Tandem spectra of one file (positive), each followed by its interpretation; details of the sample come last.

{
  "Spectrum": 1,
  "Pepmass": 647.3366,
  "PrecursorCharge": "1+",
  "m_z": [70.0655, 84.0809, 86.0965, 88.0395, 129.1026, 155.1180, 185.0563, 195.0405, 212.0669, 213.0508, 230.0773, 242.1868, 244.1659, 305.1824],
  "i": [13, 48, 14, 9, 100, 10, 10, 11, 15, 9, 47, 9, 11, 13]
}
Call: Tentative composition C26H47N8O11+. (p = 0.55). Retention time: 25 s.
Peak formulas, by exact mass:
70.0655 = C4H8N+
84.0809 = C5H10N+
86.0965 = C5H12N+
88.0395 = C3H6NO2+
129.1026 = C6H13N2O+
155.1180 = C8H15N2O+
195.0405 = C8H7N2O4+
212.0669 = C8H10N3O4+
213.0508 = C8H9N2O5+
230.0773 = C8H12N3O5+
242.1868 = C12H24N3O2+
244.1659 = C11H22N3O3+
305.1824 = C12H25N4O5+

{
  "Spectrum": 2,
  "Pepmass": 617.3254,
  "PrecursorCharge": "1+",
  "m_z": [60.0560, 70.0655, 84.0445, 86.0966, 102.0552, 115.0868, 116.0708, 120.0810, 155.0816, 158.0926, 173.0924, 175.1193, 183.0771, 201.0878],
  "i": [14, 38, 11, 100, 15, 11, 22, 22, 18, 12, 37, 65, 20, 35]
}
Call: Low-mass fragments fit 173.0924 C7H13N2O3+, 158.0926 C6H12N3O2+, 155.0816 C7H11N2O2+, 120.0810 C8H10N+, 116.0708 C5H10NO2+, 115.0868 C5H11N2O+, 102.0552 C4H8NO2+, 86.0966 C5H12N+, 84.0445 C4H6NO+, 70.0655 C4H8N+. Often a marker: 120.0810 (phenylalanine immonium), 86.0966 (leucine or isoleucine immonium), 70.0655 (proline immonium); isomers are possible. Candidate ion formulas, none certain: C25H45N8O10+, score 0.16. Retention time: 31 s.

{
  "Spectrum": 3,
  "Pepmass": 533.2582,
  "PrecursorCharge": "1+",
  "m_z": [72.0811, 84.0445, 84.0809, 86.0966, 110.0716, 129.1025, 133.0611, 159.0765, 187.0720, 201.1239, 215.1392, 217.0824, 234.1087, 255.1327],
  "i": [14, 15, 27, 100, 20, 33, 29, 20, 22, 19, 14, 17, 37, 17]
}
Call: Low-mass fragments fit 159.0765 C6H11N2O3+, 129.1025 C6H13N2O+, 110.0716 C5H8N3+, 86.0966 C5H12N+, 84.0809 C5H10N+, 84.0445 C4H6NO+, 72.0811 C4H10N+. Often a marker: 110.0716 (histidine immonium), 86.0966 (leucine or isoleucine immonium), 84.0809 (lysine or pipecolate immonium); isomers are possible. Retention time: 38 s.

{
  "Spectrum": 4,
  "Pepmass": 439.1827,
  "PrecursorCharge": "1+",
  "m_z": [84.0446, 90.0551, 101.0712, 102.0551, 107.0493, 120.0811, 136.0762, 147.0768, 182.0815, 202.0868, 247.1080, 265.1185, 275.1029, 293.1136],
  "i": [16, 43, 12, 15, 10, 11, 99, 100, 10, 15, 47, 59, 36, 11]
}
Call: Likely formula C19H26N4O8 ([M+H]+, ion C19H27N4O8+). (p = 0.79). Retention time: 39 s.
Peak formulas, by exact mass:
84.0446 = C4H6NO+
90.0551 = C3H8NO2+
101.0712 = C4H9N2O+
102.0551 = C4H8NO2+
107.0493 = C7H7O+
120.0811 = C8H10N+
136.0762 = C8H10NO+
147.0768 = C5H11N2O3+
182.0815 = C9H12NO3+
202.0868 = C12H12NO2+
247.1080 = C13H15N2O3+
265.1185 = C13H17N2O4+
275.1029 = C14H15N2O4+
293.1136 = C14H17N2O5+
Candidates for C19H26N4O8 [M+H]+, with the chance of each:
Glu-Tyr-Gln, NC(=O)CCC(NC(=O)C(Cc1ccc(O)cc1)NC(=O)C(N)CCC(=O)O)C(=O)O 7%
CC(NC(=O)C(Cc1ccc(O)cc1)NC(=O)C(N)CCC(=O)O)C(=O)NCC(=O)O 7%
CC(NC(=O)C(CCC(=O)O)NC(=O)C(N)Cc1ccc(O)cc1)C(=O)NCC(=O)O 6%
CC(NC(=O)CNC(=O)C(Cc1ccc(O)cc1)NC(=O)C(N)CCC(=O)O)C(=O)O (in silico) 5%
Tyr-Glu-Gln, NC(=O)CCC(NC(=O)C(CCC(=O)O)NC(=O)C(N)Cc1ccc(O)cc1)C(=O)O 5%
other 70%

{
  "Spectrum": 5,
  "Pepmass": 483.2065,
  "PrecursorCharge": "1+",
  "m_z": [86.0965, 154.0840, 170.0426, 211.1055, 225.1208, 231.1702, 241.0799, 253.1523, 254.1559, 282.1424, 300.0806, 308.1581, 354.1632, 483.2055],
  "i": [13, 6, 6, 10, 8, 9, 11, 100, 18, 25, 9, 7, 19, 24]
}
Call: Mass differences fit C5H7NO3 to 354.1632. Low-mass fragments fit 86.0965 C5H12N+. Retention time: 52 s.

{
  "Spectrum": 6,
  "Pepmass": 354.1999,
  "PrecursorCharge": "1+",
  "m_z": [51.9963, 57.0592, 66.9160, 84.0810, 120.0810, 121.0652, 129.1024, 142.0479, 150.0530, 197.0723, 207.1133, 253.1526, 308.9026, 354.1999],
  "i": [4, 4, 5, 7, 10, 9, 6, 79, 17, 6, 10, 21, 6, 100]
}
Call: Likely formula C15H29N3O5 ([M+Na]+, ion C15H29N3NaO5+). This ion alone may not settle the call. (p = 0.84). Retention time: 52 s.
Peak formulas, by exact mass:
84.0810 = C5H10N+
120.0810 = C8H10N+
121.0652 = C8H9O+
129.1024 = C6H13N2O+
142.0479 = C4H9NNaO3+
150.0530 = C6H9NNaO2+
253.1526 = C11H22N2NaO3+
354.1999 = C15H29N3NaO5+ precursor

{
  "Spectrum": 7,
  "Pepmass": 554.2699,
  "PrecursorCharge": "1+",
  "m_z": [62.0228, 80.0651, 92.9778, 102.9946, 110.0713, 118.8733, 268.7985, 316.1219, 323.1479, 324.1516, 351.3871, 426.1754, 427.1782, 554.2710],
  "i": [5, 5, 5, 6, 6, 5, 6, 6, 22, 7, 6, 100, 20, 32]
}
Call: Tentatively CC(N)C(=O)NC(C)C(=O)NC(Cc1c[nH]c2ccccc12)C(=O)NCC(=O)NC(CCCCN)C(=O)O or a related isomer (C25H37N7O6, [M+Na]+). This ion alone may not settle the call. (p = 0.65). Retention time: 54 s.
Peak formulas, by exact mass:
62.0228 = CH4NO2+
110.0713 = C5H8N3+
426.1754 = C19H25N5NaO5+
554.2710 = C25H37N7NaO6+ precursor

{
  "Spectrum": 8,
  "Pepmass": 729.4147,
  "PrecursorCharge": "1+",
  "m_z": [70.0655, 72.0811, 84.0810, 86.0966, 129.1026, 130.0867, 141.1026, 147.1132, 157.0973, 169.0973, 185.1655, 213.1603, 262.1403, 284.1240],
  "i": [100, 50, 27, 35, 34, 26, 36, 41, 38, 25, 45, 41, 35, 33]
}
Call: Low-mass fragments fit 169.0973 C8H13N2O2+, 157.0973 C7H13N2O2+, 147.1132 C6H15N2O2+, 141.1026 C7H13N2O+, 130.0867 C6H12NO2+, 129.1026 C6H13N2O+, 86.0966 C5H12N+, 84.0810 C5H10N+, 72.0811 C4H10N+, 70.0655 C4H8N+. Often a marker: 86.0966 (leucine or isoleucine immonium), 84.0810 (lysine or pipecolate immonium), 70.0655 (proline immonium); isomers are possible. Retention time: 56 s.

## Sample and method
Source: Homo sapiens
Mass spectrometer: Q Exactive
Study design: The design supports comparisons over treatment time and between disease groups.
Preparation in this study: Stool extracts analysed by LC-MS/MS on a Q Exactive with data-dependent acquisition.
Sample: clinical group: inflammatory bowel disease; time: week 6; material: feces
Dataset: Untargeted Metabolomics Samples UCSD
